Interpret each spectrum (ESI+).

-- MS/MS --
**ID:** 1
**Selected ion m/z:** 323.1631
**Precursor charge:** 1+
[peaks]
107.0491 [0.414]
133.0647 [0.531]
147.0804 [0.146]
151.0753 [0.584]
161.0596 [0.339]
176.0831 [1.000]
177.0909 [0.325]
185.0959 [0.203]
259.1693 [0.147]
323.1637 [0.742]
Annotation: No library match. Candidate ion formulas, none certain: C21H23O3+ 0.56. If C21H23O3+: main product ions: 185.0959 C13H13O+, 177.0909 C11H13O2+, 161.0596 C10H9O2+, 151.0753 C9H11O2+, 147.0804 C10H11O+, 133.0647 C9H9O+, 107.0491 C7H7O+. RT 317 s.

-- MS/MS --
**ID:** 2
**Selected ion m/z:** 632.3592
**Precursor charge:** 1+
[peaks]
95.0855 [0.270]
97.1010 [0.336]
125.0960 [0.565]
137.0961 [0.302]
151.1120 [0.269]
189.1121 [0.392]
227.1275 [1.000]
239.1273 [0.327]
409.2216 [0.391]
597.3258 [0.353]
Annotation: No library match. Candidate ion formulas, none certain: C38H50NO7+ 0.30; C33H55NNaO7S+ 0.14; C35H54NO7S+ 0.13. Fragments with one fitting formula: 151.1120 C10H15O+, 137.0961 C9H13O+, 125.0960 C8H13O+, 97.1010 C7H13+, 95.0855 C7H11+. RT 319 s.

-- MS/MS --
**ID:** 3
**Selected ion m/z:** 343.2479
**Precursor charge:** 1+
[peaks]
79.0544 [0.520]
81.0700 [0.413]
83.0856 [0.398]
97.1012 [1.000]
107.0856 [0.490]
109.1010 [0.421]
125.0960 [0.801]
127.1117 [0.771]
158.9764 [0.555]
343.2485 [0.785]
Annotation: Ion C19H35O5+, likely [M+H]+ of C19H34O5; structure open. A better scan would help confirm this. Estimated probability 0.84. RT 325 s.
Peak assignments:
  343.2485 C19H35O5+ (precursor)
  127.1117 C8H15O+
  125.0960 C8H13O+
  109.1010 C8H13+
  107.0856 C8H11+
  97.1012 C7H13+
  83.0856 C6H11+
  81.0700 C6H9+
  79.0544 C6H7+

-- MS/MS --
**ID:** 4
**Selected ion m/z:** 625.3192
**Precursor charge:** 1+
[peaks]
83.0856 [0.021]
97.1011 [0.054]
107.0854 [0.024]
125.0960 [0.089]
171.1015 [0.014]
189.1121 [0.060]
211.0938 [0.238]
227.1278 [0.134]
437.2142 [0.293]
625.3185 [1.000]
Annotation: Ion formula probably C30H50NaO12+. RT 313 s.
Peak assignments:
  625.3185 C30H50NaO12+ (precursor)
  437.2142 C21H34NaO8+ loss of C9H16O4
  227.1278 C12H19O4+
  211.0938 C9H16NaO4+
  189.1121 C9H17O4+
  171.1015 C9H15O3+
  125.0960 C8H13O+
  107.0854 C8H11+
  97.1011 C7H13+
  83.0856 C6H11+

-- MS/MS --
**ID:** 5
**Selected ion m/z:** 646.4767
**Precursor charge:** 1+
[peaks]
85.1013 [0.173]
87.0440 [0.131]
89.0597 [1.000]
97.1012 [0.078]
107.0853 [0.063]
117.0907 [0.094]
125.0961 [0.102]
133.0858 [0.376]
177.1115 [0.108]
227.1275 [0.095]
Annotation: [M+NH4]+ of C31H64O12; a weak lead is CCCCCCCCCOCCOCCOCCOCCOCCOCCOCCOCCOCCOCCOCCO or something close to it. Estimated probability 0.51. RT 333 s.
Structure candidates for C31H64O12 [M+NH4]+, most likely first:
  CCCCCCCCCOCCOCCOCCOCCOCCOCCOCCOCCOCCOCCOCCO (0.36)
  something else (0.64)
Peak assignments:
  227.1275 C12H19O4+
  177.1115 C8H17O4+
  133.0858 C6H13O3+
  125.0961 C8H13O+
  117.0907 C6H13O2+
  107.0853 C8H11+
  97.1012 C7H13+
  89.0597 C4H9O2+
  87.0440 C4H7O2+
  85.1013 C6H13+

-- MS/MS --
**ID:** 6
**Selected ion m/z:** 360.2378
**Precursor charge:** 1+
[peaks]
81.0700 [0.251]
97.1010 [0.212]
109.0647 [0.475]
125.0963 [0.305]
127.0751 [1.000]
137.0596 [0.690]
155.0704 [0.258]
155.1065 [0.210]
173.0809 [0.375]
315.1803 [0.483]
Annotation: Ion formula probably C18H34NO6+. Estimated probability 0.61. RT 319 s.
Peak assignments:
  315.1803 C16H27O6+ loss of C2H7N
  173.0809 C8H13O4+ loss of C10H21NO2
  155.1065 C9H15O2+
  155.0704 C8H11O3+
  137.0596 C8H9O2+
  127.0751 C7H11O2+
  125.0963 C8H13O+
  109.0647 C7H9O+
  97.1010 C7H13+
  81.0700 C6H9+

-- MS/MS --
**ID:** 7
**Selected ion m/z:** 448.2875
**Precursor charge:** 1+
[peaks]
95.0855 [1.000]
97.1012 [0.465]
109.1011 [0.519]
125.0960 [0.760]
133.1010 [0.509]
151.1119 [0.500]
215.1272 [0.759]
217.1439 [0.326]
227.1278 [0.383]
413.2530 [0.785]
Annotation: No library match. No confident formula. Fragments with one fitting formula: 151.1119 C10H15O+, 133.1010 C10H13+, 125.0960 C8H13O+, 109.1011 C8H13+, 97.1012 C7H13+, 95.0855 C7H11+. RT 318 s.

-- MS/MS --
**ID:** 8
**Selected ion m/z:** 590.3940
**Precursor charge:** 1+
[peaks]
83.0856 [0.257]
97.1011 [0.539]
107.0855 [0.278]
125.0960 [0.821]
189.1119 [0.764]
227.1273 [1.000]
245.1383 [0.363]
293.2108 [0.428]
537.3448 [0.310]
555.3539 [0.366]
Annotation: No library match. No confident formula. Fragments with one fitting formula: 125.0960 C8H13O+, 107.0855 C8H11+, 97.1011 C7H13+, 83.0856 C6H11+. RT 333 s.

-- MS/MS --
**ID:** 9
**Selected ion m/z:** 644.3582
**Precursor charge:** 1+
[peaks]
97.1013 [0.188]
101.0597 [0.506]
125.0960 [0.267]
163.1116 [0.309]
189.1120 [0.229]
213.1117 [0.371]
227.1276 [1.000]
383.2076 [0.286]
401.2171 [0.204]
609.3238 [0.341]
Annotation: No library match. No confident formula. Fragments with one fitting formula: 163.1116 C11H15O+, 125.0960 C8H13O+, 101.0597 C5H9O2+, 97.1013 C7H13+. RT 323 s.

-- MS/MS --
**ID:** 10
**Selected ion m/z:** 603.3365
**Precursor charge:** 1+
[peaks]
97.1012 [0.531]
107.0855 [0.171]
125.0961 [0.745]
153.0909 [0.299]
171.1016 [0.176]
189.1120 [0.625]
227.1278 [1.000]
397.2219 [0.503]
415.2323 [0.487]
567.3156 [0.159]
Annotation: Ion formula probably C30H51O12+. RT 313 s.
Peak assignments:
  567.3156 C30H47O10+ loss of 2 H2O
  415.2323 C21H35O8+ loss of C9H16O4
  397.2219 C21H33O7+
  227.1278 C12H19O4+
  189.1120 C9H17O4+
  171.1016 C9H15O3+
  153.0909 C9H13O2+
  125.0961 C8H13O+
  107.0855 C8H11+
  97.1012 C7H13+

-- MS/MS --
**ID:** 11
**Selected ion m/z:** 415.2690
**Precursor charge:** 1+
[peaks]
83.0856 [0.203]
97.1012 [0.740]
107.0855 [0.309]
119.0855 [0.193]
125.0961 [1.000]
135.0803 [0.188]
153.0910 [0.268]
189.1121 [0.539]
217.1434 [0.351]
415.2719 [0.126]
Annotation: Ion formula probably C22H39O7+. Another ion of the same compound would help confirm this. Estimated probability 0.80. RT 323 s.
Peak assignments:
  415.2719 C22H39O7+ (precursor)
  217.1434 C11H21O4+ loss of C11H18O3
  189.1121 C9H17O4+
  153.0910 C9H13O2+
  135.0803 C9H11O+
  125.0961 C8H13O+
  119.0855 C9H11+
  107.0855 C8H11+
  97.1012 C7H13+
  83.0856 C6H11+

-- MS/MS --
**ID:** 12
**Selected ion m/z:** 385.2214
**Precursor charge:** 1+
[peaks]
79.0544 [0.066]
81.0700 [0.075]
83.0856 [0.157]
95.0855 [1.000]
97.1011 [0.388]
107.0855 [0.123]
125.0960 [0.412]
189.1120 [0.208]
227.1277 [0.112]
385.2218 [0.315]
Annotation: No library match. Candidate ion formulas, none certain: C20H33O7+ 0.84. If C20H33O7+: peaks explained: 227.1277 C12H19O4+, 189.1120 C9H17O4+, 125.0960 C8H13O+, 107.0855 C8H11+, 97.1011 C7H13+, 95.0855 C7H11+, 83.0856 C6H11+, 81.0700 C6H9+, 79.0544 C6H7+. RT 318 s.

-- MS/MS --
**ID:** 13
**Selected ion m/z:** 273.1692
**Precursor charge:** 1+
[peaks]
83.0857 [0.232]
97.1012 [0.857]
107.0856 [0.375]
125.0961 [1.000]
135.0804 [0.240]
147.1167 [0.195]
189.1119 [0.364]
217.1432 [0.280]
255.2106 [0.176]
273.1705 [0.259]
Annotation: Ion C14H25O5+, likely [M+H]+ of C14H24O5; structure open. Estimated probability 0.82. RT 314 s.
Peak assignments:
  273.1705 C14H25O5+ (precursor)
  217.1432 C11H21O4+ loss of C3H4O
  189.1119 C9H17O4+ loss of C5H8O
  147.1167 C11H15+ loss of C3H10O5
  135.0804 C9H11O+ loss of C5H14O4
  125.0961 C8H13O+ loss of C6H12O4
  107.0856 C8H11+ loss of C6H14O5
  97.1012 C7H13+ loss of C7H12O5
  83.0857 C6H11+ loss of C8H14O5

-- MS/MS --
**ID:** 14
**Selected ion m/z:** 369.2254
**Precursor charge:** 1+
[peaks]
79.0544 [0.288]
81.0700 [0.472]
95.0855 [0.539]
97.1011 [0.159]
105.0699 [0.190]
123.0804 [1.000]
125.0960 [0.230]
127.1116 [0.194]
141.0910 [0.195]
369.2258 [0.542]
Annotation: Ion formula probably C20H33O6+. Another ion of the same compound would help confirm this. Estimated probability 0.88. RT 323 s.
Peak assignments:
  369.2258 C20H33O6+ (precursor)
  141.0910 C8H13O2+
  127.1116 C8H15O+
  125.0960 C8H13O+
  123.0804 C8H11O+
  105.0699 C8H9+
  97.1011 C7H13+
  95.0855 C7H11+
  81.0700 C6H9+
  79.0544 C6H7+

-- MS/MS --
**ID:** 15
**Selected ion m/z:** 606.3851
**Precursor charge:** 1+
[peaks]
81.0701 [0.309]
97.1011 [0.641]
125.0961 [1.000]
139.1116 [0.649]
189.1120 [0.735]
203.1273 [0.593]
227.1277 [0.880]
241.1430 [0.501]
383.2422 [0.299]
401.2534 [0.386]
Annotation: Ion formula probably C30H56NO11+. RT 319 s.
Peak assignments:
  401.2534 C21H37O7+
  383.2422 C21H35O6+
  241.1430 C13H21O4+
  227.1277 C12H19O4+
  203.1273 C10H19O4+
  189.1120 C9H17O4+
  139.1116 C9H15O+
  125.0961 C8H13O+
  97.1011 C7H13+
  81.0701 C6H9+

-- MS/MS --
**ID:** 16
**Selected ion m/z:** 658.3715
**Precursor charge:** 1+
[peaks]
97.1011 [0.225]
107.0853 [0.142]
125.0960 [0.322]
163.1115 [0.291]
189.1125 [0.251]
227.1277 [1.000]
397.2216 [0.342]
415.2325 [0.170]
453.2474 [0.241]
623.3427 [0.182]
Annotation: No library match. No confident formula. Fragments with one fitting formula: 163.1115 C11H15O+, 125.0960 C8H13O+, 107.0853 C8H11+, 97.1011 C7H13+. RT 334 s.

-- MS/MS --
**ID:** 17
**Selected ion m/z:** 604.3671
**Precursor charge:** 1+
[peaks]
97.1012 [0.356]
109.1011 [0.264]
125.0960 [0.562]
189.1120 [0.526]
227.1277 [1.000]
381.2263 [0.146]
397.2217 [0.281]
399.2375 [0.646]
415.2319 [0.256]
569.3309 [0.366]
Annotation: Ion formula probably C30H54NO11+. RT 333 s.
Peak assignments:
  569.3309 C30H49O10+ loss of H2O + NH3
  415.2319 C21H35O8+ loss of C9H19NO3
  399.2375 C21H35O7+
  397.2217 C21H33O7+
  381.2263 C21H33O6+
  227.1277 C12H19O4+
  189.1120 C9H17O4+
  125.0960 C8H13O+
  109.1011 C8H13+
  97.1012 C7H13+

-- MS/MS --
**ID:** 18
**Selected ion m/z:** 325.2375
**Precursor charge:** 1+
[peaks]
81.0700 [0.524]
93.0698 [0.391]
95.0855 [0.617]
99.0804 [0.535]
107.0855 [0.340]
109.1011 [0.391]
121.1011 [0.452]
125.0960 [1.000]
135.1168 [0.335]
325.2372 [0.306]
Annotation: The ion is C19H33O4+. A better scan would help confirm this. Estimated probability 0.93. RT 321 s.
Peak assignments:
  325.2372 C19H33O4+ (precursor)
  135.1168 C10H15+ loss of C9H18O4
  125.0960 C8H13O+
  121.1011 C9H13+
  109.1011 C8H13+
  107.0855 C8H11+
  99.0804 C6H11O+
  95.0855 C7H11+
  93.0698 C7H9+
  81.0700 C6H9+

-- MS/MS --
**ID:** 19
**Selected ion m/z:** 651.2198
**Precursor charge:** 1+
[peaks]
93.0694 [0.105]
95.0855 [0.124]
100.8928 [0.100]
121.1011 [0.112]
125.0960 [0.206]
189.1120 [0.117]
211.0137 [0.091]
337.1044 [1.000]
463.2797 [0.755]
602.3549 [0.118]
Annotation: Ion formula probably C36H36NaO10+. Estimated probability 0.72. RT 326 s.
Peak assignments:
  337.1044 C18H18NaO5+
  189.1120 C9H17O4+
  125.0960 C8H13O+
  121.1011 C9H13+
  95.0855 C7H11+
  93.0694 C7H9+

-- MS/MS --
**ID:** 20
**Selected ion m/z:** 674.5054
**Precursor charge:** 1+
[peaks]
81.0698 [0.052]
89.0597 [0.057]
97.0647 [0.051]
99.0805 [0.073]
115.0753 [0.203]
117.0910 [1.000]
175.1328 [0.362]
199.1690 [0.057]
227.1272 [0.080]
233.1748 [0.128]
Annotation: [M+NH4]+ of C33H68O12; best candidate, uncertain: PPG (11), CC(O)COC(C)COC(C)COC(C)COC(C)COC(C)COC(C)COC(C)COC(C)COC(C)COC(C)CO. Class: Organooxygen compounds. Estimated probability 0.69. RT 314 s.
Structure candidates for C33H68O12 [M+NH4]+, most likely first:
  PPG (11), CC(O)COC(C)COC(C)COC(C)COC(C)COC(C)COC(C)COC(C)COC(C)COC(C)COC(C)CO (0.69)
  something else (0.31)
Peak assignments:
  233.1748 C12H25O4+
  227.1272 C12H19O4+
  199.1690 C12H23O2+
  175.1328 C9H19O3+
  117.0910 C6H13O2+
  115.0753 C6H11O2+
  99.0805 C6H11O+
  97.0647 C6H9O+
  89.0597 C4H9O2+
  81.0698 C6H9+

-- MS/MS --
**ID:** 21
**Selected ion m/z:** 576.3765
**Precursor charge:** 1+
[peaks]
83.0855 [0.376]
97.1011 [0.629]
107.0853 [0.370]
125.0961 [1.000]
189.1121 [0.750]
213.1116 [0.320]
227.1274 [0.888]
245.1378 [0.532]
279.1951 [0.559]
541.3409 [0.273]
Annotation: Ion formula probably C29H54NO10+. A better scan would help confirm this. Estimated probability 0.68. RT 321 s.
Peak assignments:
  279.1951 C17H27O3+
  245.1378 C12H21O5+
  227.1274 C12H19O4+
  213.1116 C11H17O4+
  189.1121 C9H17O4+
  125.0961 C8H13O+
  107.0853 C8H11+
  97.1011 C7H13+
  83.0855 C6H11+

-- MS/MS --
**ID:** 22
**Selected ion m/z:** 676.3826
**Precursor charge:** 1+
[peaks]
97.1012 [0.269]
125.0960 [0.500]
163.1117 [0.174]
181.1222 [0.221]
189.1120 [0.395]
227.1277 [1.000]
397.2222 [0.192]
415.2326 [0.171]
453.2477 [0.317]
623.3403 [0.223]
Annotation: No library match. Candidate ion formulas, none certain: C33H59NO11P+ 0.32. Fragments with one fitting formula: 163.1117 C11H15O+, 125.0960 C8H13O+, 97.1012 C7H13+. RT 316 s.

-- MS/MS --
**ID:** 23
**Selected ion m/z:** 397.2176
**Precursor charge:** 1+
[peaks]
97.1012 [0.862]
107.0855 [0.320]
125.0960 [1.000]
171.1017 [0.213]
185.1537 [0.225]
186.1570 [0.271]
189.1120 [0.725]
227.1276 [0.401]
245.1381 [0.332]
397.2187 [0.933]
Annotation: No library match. Candidate ion formulas, none certain: C16H33N2O9+ 0.70. If C16H33N2O9+: peaks explained: 245.1381 C12H21O5+, 189.1120 C9H17O4+, 185.1537 C11H21O2+, 171.1017 C9H15O3+, 125.0960 C8H13O+, 107.0855 C8H11+, 97.1012 C7H13+. RT 314 s.

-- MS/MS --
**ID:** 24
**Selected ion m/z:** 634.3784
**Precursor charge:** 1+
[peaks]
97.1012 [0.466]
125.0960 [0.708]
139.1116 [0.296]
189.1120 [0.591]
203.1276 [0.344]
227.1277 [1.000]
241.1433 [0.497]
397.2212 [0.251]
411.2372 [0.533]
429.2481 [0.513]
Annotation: Ion formula probably C31H56NO12+. RT 322 s.
Peak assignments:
  429.2481 C22H37O8+
  411.2372 C22H35O7+
  397.2212 C21H33O7+
  241.1433 C13H21O4+
  227.1277 C12H19O4+
  203.1276 C10H19O4+
  189.1120 C9H17O4+
  139.1116 C9H15O+
  125.0960 C8H13O+
  97.1012 C7H13+

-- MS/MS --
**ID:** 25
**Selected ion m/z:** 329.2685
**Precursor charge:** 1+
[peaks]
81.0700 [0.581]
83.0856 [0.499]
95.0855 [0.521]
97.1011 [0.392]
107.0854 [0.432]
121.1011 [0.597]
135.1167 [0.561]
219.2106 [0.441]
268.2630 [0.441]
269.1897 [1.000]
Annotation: The ion is C19H37O4+. Class: Glycerolipids. Estimated probability 1.00. RT 319 s.
Peak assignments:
  219.2106 C16H27+ loss of C3H10O4
  135.1167 C10H15+ loss of C9H22O4
  121.1011 C9H13+
  107.0854 C8H11+
  97.1011 C7H13+
  95.0855 C7H11+
  83.0856 C6H11+
  81.0700 C6H9+

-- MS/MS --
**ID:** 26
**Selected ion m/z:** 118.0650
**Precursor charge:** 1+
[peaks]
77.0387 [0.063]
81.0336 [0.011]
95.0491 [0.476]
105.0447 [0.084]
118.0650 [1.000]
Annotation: Ion formula probably C8H8N+. RT 325 s.

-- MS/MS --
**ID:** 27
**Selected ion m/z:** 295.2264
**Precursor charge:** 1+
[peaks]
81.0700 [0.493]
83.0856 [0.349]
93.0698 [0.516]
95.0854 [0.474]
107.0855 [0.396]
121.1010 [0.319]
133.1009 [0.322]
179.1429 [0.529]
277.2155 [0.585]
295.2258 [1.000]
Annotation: Ion C18H31O3+, likely [M+H]+ of C18H30O3; structure open. Class: Fatty Acyls. Estimated probability 0.93. RT 318 s.
Peak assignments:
  295.2258 C18H31O3+ (precursor)
  277.2155 C18H29O2+ loss of H2O
  179.1429 C12H19O+ loss of C6H12O2
  133.1009 C10H13+ loss of C8H18O3
  121.1010 C9H13+ loss of C9H18O3
  107.0855 C8H11+ loss of C10H20O3
  95.0854 C7H11+
  93.0698 C7H9+
  83.0856 C6H11+
  81.0700 C6H9+

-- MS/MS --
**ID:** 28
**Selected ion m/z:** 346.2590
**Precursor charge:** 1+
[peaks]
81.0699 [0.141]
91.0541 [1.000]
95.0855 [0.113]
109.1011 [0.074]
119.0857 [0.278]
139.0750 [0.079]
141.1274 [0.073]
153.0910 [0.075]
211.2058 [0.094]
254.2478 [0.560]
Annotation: The ion is C18H36NO5+. A better scan would help confirm this. Estimated probability 0.92. RT 321 s.
Peak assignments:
  254.2478 C16H32NO+ loss of C2H4O4
  211.2058 C14H27O+ loss of C4H9NO4
  153.0910 C9H13O2+ loss of C9H23NO3
  141.1274 C9H17O+
  139.0750 C8H11O2+
  119.0857 C9H11+
  109.1011 C8H13+
  95.0855 C7H11+
  91.0541 C7H7+
  81.0699 C6H9+

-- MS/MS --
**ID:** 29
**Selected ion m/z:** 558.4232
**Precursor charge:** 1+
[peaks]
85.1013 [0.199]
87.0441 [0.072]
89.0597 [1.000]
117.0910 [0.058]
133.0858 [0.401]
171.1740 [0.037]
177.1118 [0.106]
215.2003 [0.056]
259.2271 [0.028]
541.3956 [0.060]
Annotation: [M+NH4]+ of C27H56O10; best candidate, uncertain: CCCCCCCCCOCCOCCOCCOCCOCCOCCOCCOCCOCCO. Class: Organooxygen compounds. Estimated probability 0.70. RT 332 s.
Structure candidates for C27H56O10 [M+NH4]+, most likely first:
  CCCCCCCCCOCCOCCOCCOCCOCCOCCOCCOCCOCCO (0.70)
  something else (0.30)
Peak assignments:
  541.3956 C27H57O10+ loss of NH3
  215.2003 C13H27O2+
  177.1118 C8H17O4+
  133.0858 C6H13O3+
  117.0910 C6H13O2+
  89.0597 C4H9O2+
  87.0441 C4H7O2+
  85.1013 C6H13+

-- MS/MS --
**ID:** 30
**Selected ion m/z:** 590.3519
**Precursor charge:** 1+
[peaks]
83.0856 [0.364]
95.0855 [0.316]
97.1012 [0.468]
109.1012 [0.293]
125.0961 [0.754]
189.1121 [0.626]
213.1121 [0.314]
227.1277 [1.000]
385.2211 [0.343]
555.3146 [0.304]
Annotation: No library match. Candidate ion formulas, none certain: C29H52NO11+ 0.38. Losses from the precursor: H2O + NH3 to 555.3146. Fragments with one fitting formula: 125.0961 C8H13O+, 109.1012 C8H13+, 97.1012 C7H13+, 95.0855 C7H11+, 83.0856 C6H11+. RT 323 s.

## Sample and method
Study organism: Homo sapiens
Mass spectrometer: Q Exactive
Study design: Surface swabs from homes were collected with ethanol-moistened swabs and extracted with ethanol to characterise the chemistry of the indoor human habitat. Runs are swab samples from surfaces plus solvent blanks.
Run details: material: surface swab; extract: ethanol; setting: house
Title: Homechem LCMS data
